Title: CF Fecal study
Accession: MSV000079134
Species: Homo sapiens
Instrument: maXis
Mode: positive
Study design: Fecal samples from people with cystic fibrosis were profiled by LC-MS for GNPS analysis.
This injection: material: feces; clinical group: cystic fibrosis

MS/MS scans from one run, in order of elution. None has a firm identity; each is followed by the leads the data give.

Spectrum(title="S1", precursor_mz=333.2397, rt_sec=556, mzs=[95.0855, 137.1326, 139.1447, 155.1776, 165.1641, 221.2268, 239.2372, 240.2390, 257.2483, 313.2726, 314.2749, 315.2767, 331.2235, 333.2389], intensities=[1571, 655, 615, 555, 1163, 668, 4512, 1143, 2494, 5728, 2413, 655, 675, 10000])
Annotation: Best ion formula, uncertain: C19H34NaO3+. Another ion of the same compound would help confirm this.

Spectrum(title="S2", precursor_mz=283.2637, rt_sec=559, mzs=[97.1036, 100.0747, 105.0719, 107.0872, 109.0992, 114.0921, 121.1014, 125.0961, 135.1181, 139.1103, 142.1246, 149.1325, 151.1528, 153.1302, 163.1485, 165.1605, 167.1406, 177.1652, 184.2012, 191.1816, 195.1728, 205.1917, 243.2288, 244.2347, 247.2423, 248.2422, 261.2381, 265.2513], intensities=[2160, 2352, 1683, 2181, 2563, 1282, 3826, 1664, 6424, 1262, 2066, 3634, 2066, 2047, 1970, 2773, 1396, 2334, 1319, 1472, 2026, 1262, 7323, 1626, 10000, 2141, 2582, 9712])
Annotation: Best ion formula, uncertain: C18H35O2+. A better scan would help confirm this.

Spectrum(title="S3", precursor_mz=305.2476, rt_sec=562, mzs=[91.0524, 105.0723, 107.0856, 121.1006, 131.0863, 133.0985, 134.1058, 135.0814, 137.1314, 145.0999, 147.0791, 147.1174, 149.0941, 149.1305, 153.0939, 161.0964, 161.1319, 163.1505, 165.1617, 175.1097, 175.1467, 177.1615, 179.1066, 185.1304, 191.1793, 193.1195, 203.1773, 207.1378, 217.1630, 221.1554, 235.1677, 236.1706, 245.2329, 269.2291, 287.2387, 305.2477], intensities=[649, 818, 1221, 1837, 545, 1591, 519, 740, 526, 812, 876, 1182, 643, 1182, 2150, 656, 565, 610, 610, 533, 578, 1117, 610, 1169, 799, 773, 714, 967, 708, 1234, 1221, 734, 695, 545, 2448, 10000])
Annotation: Ion formula C20H33O2+; adduct and structure open.

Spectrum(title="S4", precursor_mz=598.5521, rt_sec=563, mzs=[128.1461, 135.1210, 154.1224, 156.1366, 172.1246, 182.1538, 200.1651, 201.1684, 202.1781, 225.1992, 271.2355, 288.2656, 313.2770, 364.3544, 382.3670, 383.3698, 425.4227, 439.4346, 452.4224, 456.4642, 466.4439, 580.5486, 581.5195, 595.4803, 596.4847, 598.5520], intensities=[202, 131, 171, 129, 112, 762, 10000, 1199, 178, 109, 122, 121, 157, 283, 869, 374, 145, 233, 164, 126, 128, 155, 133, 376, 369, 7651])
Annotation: Formula candidates: C40H72NO2+ (60% of fragment height). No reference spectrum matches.

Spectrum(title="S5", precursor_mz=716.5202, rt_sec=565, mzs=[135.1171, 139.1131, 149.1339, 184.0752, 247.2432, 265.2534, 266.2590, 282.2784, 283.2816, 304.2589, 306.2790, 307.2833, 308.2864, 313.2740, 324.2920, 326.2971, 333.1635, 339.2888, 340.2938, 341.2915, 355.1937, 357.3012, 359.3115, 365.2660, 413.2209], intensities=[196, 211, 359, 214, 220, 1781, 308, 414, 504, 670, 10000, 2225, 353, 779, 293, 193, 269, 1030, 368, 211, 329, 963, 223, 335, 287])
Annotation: Tentatively LNAPE 16:0/N-18:2, CCCCCC=CCC=CCCCCCCCC(=O)NCCOP(=O)(O)OCC(O)COC(=O)CCCCCCCCCCCCCCC or a related isomer (C39H74NO8P, [M+H]+). Class: Glycerophospholipids. (p = 0.66).
Fragment ions: m/z 357.3012 C21H41O4+ | m/z 339.2888 C21H39O3+ | m/z 313.2740 C19H37O3+ | m/z 306.2790 C20H36NO+ | m/z 282.2784 C18H36NO+ | m/z 265.2534 C18H33O+
Candidates for C39H74NO8P [M+H]+, with the chance of each: LNAPE 16:0/N-18:2, CCCCCC=CCC=CCCCCCCCC(=O)NCCOP(=O)(O)OCC(O)COC(=O)CCCCCCCCCCCCCCC 66% | CCCCCC=CCC=CCCCCCCCC(=O)NCCOP(=O)(O)OCC(COCCCCCCCCCCCCCC)OC(C)=O 8% | CCCCCC=CCC=CCCCCCCCC(=O)NCCOP(=O)(O)OCC(COCCCCCCCCCCC(C)C)OC(=O)CC 4% | something else 22%

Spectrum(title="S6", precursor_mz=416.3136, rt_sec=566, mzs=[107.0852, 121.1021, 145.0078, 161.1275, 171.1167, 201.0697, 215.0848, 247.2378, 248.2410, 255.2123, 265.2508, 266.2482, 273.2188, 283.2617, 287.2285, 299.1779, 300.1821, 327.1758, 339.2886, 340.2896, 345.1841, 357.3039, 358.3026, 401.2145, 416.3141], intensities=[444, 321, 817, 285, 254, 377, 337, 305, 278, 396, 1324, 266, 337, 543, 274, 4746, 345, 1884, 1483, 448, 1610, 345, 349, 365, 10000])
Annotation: Best ion formula, uncertain: C26H42NO3+. A better scan would help confirm this.

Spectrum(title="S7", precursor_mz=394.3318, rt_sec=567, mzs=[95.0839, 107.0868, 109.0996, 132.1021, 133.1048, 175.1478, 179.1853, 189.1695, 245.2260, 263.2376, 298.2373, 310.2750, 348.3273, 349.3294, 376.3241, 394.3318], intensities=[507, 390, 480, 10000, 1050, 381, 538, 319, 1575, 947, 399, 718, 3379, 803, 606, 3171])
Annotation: Probably FA 18:2 amide of leucine, C24H43NO3, as [M+H]+. (p = 0.71).
Fragment ions: m/z 394.3318 C24H44NO3+ (precursor) | m/z 348.3273 C23H42NO+ (CH2O2 lost) | m/z 310.2750 C19H36NO2+ (C5H8O lost) | m/z 263.2376 C18H31O+ (C6H13NO2 lost) | m/z 245.2260 C18H29+ (C6H15NO3 lost) | m/z 132.1021 C6H14NO2+

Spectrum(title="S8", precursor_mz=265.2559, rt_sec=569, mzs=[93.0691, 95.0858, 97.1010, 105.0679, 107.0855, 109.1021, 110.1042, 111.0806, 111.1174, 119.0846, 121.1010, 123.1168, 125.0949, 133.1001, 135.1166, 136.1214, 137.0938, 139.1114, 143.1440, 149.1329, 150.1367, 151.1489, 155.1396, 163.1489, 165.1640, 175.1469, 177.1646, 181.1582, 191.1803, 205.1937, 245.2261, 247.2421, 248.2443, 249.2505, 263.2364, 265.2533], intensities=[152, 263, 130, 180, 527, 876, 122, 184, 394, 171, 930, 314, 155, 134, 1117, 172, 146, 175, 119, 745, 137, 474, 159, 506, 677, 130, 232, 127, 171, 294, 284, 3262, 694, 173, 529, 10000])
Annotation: No formula scored well. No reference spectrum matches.

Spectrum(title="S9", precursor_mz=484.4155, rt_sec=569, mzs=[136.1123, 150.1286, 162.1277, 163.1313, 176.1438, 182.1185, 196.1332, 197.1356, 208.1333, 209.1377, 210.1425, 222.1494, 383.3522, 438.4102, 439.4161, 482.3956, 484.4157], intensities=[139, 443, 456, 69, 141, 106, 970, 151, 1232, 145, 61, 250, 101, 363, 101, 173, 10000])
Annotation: Best ion formula, uncertain: C32H54NO2+. (p = 0.53).
Fragment ions: m/z 484.4157 C32H54NO2+ (precursor) | m/z 438.4102 C31H52N+ (CH2O2 lost) | m/z 222.1494 C13H20NO2+ | m/z 208.1333 C12H18NO2+ | m/z 196.1332 C11H18NO2+ | m/z 182.1185 C10H16NO2+ | m/z 176.1438 C12H18N+ | m/z 162.1277 C11H16N+ | m/z 150.1286 C10H16N+ | m/z 136.1123 C9H14N+

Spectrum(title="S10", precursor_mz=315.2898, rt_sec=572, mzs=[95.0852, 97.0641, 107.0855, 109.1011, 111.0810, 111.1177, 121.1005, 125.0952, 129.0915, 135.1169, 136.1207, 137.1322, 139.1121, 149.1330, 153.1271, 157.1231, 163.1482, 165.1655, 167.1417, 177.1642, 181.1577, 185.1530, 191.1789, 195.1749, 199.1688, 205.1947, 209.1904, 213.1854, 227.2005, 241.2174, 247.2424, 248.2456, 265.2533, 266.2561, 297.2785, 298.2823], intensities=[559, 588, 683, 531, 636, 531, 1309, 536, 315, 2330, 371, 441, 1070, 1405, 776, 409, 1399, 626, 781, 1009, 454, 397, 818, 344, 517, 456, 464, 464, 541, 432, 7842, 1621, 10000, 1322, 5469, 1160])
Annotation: Tentatively methyl 11-hydroxyoctadecanoate, CCCCCCCC(O)CCCCCCCCCC(=O)OC or a related isomer (C19H38O3, [M+H]+). Class: Fatty Acyls. (p = 0.53).
Fragment ions: m/z 297.2785 C19H37O2+ (H2O lost) | m/z 265.2533 C18H33O+ (CH6O2 lost) | m/z 247.2424 C18H31+ (CH8O3 lost) | m/z 241.2174 C15H29O2+ (C4H10O lost) | m/z 227.2005 C14H27O2+ (C5H12O lost) | m/z 213.1854 C13H25O2+ (C6H14O lost) | m/z 199.1688 C12H23O2+ (C7H16O lost) | m/z 163.1482 C12H19+ (C7H20O3 lost) | m/z 157.1231 C9H17O2+ (C10H22O lost) | m/z 153.1271 C10H17O+ (C9H22O2 lost) | m/z 149.1330 C11H17+ (C8H22O3 lost) | m/z 139.1121 C9H15O+ (C10H24O2 lost) | m/z 137.1322 C10H17+ (C9H22O3 lost) | m/z 135.1169 C10H15+ (C9H24O3 lost) | m/z 125.0952 C8H13O+ (C11H26O2 lost) | m/z 121.1005 C9H13+ (C10H26O3 lost) | m/z 111.1177 C8H15+ | m/z 111.0810 C7H11O+ | m/z 109.1011 C8H13+ | m/z 107.0855 C8H11+ | m/z 97.0641 C6H9O+ | m/z 95.0852 C7H11+
Candidates for C19H38O3 [M+H]+, with the chance of each: methyl 10-hydroxyoctadecanoate, CCCCCCCCC(O)CCCCCCCCC(=O)OC 15% | methyl 11-hydroxyoctadecanoate, CCCCCCCC(O)CCCCCCCCCC(=O)OC 11% | Methyl 12-hydroxyoctadecanoate, CCCCCCC(O)CCCCCCCCCCC(=O)OC 9% | methyl 13-hydroxyoctadecanoate, CCCCCC(O)CCCCCCCCCCCC(=O)OC 9% | methyl (9R)-9-hydroxyoctadecanoate, CCCCCCCCCC(O)CCCCCCCC(=O)OC 9% | something else 47%

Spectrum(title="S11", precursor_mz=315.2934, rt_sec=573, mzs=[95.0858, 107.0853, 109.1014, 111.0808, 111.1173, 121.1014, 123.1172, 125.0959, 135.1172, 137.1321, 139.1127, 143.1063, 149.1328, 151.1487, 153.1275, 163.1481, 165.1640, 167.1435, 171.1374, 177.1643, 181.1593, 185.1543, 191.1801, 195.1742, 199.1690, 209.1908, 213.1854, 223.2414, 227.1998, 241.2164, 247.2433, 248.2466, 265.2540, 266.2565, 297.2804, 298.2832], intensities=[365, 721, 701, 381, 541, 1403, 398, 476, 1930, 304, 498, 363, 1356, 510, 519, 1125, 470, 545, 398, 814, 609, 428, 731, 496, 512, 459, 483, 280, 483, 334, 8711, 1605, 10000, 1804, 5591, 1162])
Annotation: By mass alone: 111.1173 C8H15+, 109.1014 C8H13+, 107.0853 C8H11+. No formula scored well. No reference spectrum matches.

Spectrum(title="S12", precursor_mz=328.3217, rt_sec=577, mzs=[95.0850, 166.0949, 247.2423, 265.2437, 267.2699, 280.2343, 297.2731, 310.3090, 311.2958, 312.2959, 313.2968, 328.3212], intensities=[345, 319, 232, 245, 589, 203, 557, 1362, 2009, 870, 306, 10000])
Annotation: Likely formula C20H41NO2 ([M+H]+, ion C20H42NO2+). Class: Organonitrogen compounds. (p = 0.83).
Fragment ions: m/z 328.3212 C20H42NO2+ (precursor) | m/z 311.2958 C20H39O2+ (NH3 lost) | m/z 310.3090 C20H40NO+ (H2O lost) | m/z 267.2699 C18H35O+ (C2H7NO lost) | m/z 247.2423 C18H31+ (C2H11NO2 lost) | m/z 95.0850 C7H11+
Candidates for C20H41NO2 [M+H]+, with the chance of each: NAE 18:0, CCCCCCCCCCCCCCCCCC(=O)NCCO 30% | something else 70%

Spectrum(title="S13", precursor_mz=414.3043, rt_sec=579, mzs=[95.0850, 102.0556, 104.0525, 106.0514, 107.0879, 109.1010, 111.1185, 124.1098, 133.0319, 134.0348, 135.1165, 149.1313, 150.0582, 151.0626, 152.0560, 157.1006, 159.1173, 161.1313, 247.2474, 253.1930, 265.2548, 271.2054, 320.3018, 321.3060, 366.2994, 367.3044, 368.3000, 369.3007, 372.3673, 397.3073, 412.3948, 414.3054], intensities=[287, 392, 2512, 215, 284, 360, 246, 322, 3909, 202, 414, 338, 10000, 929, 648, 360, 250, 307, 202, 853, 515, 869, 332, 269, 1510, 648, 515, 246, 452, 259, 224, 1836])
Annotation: A weak lead: FA 18:1 amide of methionine, C23H43NO3S, [M+H]+. (p = 0.56).
Fragment ions: m/z 414.3054 C23H44NO3S+ (precursor) | m/z 368.3000 C22H42NOS+ (CH2O2 lost) | m/z 366.2994 C22H40NO3+ (CH4S lost) | m/z 150.0582 C5H12NO2S+ | m/z 135.1165 C10H15+ | m/z 133.0319 C5H9O2S+ | m/z 104.0525 C4H10NS+

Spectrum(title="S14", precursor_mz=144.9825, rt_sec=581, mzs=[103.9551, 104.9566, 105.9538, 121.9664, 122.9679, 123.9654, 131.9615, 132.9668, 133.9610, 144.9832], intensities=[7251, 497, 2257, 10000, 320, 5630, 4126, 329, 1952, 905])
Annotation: Reads as inorganic or metal-containing ion. (p = 0.80)

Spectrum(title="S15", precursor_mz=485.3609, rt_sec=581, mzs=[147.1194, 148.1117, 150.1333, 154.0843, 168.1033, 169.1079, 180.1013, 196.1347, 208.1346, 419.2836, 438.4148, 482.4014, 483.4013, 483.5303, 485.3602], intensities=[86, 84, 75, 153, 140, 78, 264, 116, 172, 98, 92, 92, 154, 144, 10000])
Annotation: Ion formula C29H50NaO4+; adduct and structure open. Another ion of the same compound would help confirm this.

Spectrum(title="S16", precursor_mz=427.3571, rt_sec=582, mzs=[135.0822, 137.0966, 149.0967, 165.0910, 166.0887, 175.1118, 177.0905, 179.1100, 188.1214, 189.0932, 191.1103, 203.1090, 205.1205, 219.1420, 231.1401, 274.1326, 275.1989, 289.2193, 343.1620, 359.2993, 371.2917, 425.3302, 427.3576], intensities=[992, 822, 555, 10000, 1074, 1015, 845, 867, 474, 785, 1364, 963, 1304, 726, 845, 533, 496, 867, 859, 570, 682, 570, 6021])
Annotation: Likely formula C29H46O2 ([M+H]+, ion C29H47O2+). A better scan would help confirm this. (p = 0.90).
Fragment ions: m/z 427.3576 C29H47O2+ (precursor) | m/z 371.2917 C25H39O2+ (C4H8 lost) | m/z 275.1989 C18H27O2+ (C11H20 lost) | m/z 177.0905 C11H13O2+ | m/z 175.1118 C12H15O+ | m/z 165.0910 C10H13O2+ | m/z 149.0967 C10H13O+ | m/z 137.0966 C9H13O+
Candidates for C29H46O2 [M+H]+, with the chance of each: CC(C)=CCCC(C)=CCCC(C)CCCC1(C)CCc2c(C)c(O)c(C)c(C)c2O1 35% | C=CC(C(C)CCC=C(C)CCCC(C)C)C1(C)CCc2c(C)c(O)c(C)c(C)c2O1 9% | Cc1c(C)c2c(c(C)c1O)CCC(C)(CCCC(C)CC=CC(C)C=CCC(C)C)O2 8% | CC(C)=CCCC(C)CCCC(C)=CCCC1(C)CCc2c(C)c(O)c(C)c(C)c2O1 (in silico) 3% | something else 45%
